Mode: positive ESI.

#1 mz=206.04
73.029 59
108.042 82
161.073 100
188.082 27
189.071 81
Reads as inorganic or metal-containing ion. This scan alone may not settle the call. Observed at 2.9 min.

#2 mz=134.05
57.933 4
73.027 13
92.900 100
Reads as inorganic or metal-containing ion. This scan alone may not settle the call. Observed at 2.9 min.

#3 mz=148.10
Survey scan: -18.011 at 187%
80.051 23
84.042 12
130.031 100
Reads as inorganic or metal-containing ion. This scan alone may not settle the call. Observed at 2.9 min.

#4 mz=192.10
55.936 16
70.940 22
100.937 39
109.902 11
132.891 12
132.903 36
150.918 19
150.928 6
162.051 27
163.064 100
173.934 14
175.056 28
Reads as inorganic or metal-containing ion. This scan alone may not settle the call. Observed at 2.9 min.

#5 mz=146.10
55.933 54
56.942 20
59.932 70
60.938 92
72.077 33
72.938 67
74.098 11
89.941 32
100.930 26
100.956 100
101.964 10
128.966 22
Reads as inorganic or metal-containing ion. Observed at 2.9 min.

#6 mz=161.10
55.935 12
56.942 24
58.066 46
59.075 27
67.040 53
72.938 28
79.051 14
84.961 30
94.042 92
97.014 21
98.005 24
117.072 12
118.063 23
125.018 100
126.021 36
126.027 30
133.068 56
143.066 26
Reads as inorganic or metal-containing ion. This scan alone may not settle the call. Observed at 2.9 min.

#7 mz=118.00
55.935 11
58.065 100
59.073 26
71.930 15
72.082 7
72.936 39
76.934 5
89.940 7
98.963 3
Reads as inorganic or metal-containing ion. Observed at 2.9 min.

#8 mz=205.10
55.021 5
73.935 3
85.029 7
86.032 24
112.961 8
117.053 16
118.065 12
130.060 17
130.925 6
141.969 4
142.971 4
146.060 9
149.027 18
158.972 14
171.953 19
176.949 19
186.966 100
Reads as inorganic or metal-containing ion. This scan alone may not settle the call. Observed at 2.9 min.

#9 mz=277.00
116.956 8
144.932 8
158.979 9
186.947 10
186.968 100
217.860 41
Reads as inorganic or metal-containing ion. This scan alone may not settle the call. Observed at 2.9 min.

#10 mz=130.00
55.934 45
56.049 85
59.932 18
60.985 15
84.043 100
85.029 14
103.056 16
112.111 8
Reads as inorganic or metal-containing ion. This scan alone may not settle the call. Observed at 2.9 min.

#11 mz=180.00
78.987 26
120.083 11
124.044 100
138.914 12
Reads as inorganic or metal-containing ion. This scan alone may not settle the call. Observed at 2.9 min.

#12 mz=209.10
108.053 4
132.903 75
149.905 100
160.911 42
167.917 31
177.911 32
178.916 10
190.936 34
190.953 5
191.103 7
Reads as inorganic or metal-containing ion. Observed at 2.9 min.

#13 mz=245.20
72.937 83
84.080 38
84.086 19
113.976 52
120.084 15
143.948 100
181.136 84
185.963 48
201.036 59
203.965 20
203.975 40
Reads as inorganic or metal-containing ion. This scan alone may not settle the call. Observed at 2.9 min.

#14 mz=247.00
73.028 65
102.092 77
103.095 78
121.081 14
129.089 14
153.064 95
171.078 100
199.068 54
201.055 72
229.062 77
Reads as inorganic or metal-containing ion. This scan alone may not settle the call. Observed at 2.9 min.

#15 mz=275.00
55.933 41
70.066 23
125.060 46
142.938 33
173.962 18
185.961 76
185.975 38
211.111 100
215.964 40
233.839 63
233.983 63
Reads as inorganic or metal-containing ion. This scan alone may not settle the call. Observed at 2.9 min.

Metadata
Sample origin: Mus musculus
Instrument: ABI Sciex 5600 TripleTOF
Treatment: none (chow diet)
Material: serum
Genotype: Ahr heterozygous (Ahr+/-)
Sample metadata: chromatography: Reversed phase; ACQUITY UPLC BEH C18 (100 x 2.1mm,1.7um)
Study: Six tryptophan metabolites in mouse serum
